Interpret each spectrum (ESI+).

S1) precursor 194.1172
58.066,2267 C3H8N+ | 70.942,311 | 71.952,326 | 95.085,367 C7H11+ loss of C4H5NO2 | 111.968,1243 | 112.967,694 | 119.085,735 C9H11+ loss of C2H5NO2 | 129.979,911 | 130.966,2175 | 130.976,295 |
135.044,7310 C8H7O2+ loss of C3H9N | 135.116,688 C10H15+ loss of CHNO2 | 148.977,3354 | 175.148,1014 | 176.151,359 | 194.117,10000 C11H16NO2+ (precursor)
[M]+ of C11H16NO2; best candidate, uncertain: (4-carboxyphenyl)methyl-trimethylazanium, C[N+](C)(C)Cc1ccc(C(=O)O)cc1. Confidence 0.52. Elutes at 8.1 min.
Structure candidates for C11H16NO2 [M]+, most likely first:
0.52 (4-carboxyphenyl)methyl-trimethylazanium, C[N+](C)(C)Cc1ccc(C(=O)O)cc1
0.48 something else

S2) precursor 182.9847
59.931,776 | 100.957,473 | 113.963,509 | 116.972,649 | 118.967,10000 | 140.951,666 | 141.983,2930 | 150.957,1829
Reads as inorganic or metal-containing ion. Confidence 0.80. Elutes at 8.2 min.

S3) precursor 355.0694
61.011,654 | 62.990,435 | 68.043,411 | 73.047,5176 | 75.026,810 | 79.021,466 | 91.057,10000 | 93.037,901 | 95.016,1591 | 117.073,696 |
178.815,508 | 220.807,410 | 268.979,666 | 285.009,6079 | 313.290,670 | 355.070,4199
Reads as siloxane background ion. Confidence 0.95. Elutes at 8.2 min.

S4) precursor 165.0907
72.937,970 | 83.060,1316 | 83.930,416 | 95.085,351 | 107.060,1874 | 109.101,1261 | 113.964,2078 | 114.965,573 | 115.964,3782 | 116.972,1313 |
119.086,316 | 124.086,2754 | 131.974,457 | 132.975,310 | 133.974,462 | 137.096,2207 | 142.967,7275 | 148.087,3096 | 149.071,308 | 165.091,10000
Composition C10H13O2+; not identified further. Much of the strong signal is not assigned to this ion. Elutes at 8.2 min.

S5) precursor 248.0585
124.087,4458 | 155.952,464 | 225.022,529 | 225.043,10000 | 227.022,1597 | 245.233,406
Reads as siloxane background ion. Confidence 0.95. Elutes at 8.3 min.

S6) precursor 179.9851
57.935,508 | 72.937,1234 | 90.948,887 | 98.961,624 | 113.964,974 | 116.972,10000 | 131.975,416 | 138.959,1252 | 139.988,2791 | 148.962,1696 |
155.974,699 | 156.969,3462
Likely iron adduct ion: FeC5H6N3O+. Confidence 0.97. Elutes at 8.3 min.

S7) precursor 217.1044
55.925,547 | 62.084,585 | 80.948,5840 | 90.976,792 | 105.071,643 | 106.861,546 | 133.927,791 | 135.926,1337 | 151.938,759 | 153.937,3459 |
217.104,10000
Reads as inorganic or metal-containing ion. Confidence 0.80. Elutes at 8.3 min.

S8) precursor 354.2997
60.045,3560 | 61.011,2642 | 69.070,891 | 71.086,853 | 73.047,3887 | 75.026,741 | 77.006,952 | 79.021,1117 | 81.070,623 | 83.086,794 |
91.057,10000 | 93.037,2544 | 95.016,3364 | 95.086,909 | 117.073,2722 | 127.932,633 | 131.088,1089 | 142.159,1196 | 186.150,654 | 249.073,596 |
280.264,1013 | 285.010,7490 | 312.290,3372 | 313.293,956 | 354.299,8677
Composition C21H40NO3+; not identified further. A better scan would help confirm this. Much of the strong signal is not assigned to this ion. Elutes at 8.3 min.

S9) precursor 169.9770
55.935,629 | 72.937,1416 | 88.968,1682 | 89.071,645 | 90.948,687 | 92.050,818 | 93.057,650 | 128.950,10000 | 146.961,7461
Reads as inorganic or metal-containing ion. Confidence 0.80. Elutes at 8.4 min.

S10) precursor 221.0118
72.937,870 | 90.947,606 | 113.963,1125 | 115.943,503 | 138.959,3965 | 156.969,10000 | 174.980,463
Reads as inorganic or metal-containing ion. Confidence 0.80. Elutes at 8.4 min.

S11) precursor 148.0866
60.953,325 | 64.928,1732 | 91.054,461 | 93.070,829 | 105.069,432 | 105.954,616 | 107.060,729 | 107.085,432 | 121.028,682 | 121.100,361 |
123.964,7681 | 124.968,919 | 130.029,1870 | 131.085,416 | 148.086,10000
Tentative composition C8H10N3+. Much of the strong signal is not assigned to this ion. Elutes at 8.4 min.

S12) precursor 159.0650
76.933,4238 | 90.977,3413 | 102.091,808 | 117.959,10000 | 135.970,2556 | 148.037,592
Reads as inorganic or metal-containing ion. A better scan would help confirm this. Confidence 0.78. Elutes at 8.4 min.

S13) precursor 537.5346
281.294,2593 C18H37N2+ | 282.278,10000 C18H36NO+ | 283.282,420 | 299.305,1814 C18H39N2O+
Tentatively N-[2-(hexadecanoylamino)ethyl]hexadecanamide, CCCCCCCCCCCCCCCC(=O)NCCNC(=O)CCCCCCCCCCCCCCC or a related isomer (C34H68N2O2, [M+H]+). Class: Fatty Acyls. Confidence 0.68. Elutes at 8.5 min.
Structure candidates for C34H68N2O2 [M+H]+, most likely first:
0.68 N-[2-(hexadecanoylamino)ethyl]hexadecanamide, CCCCCCCCCCCCCCCC(=O)NCCNC(=O)CCCCCCCCCCCCCCC
0.32 something else

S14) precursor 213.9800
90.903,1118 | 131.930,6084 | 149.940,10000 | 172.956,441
Reads as inorganic or metal-containing ion. Confidence 0.80. Elutes at 8.5 min.

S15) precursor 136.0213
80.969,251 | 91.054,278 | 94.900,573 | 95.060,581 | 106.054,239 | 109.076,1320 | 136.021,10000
Reads as inorganic or metal-containing ion. A better scan would help confirm this. Confidence 0.78. Elutes at 8.5 min.

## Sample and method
Source: Mus musculus
Acquired on: Q Exactive
Extract: methanol-water (1:1)
Strain: C57BL/6N
Method: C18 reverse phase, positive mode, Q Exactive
Material: stool
Treatment: MV
Time: necropsy
Latitude and longitude as deposited: 42.06 N, 87.67 W
Sleep: ad libitum
Title: ONR Primary - Stool
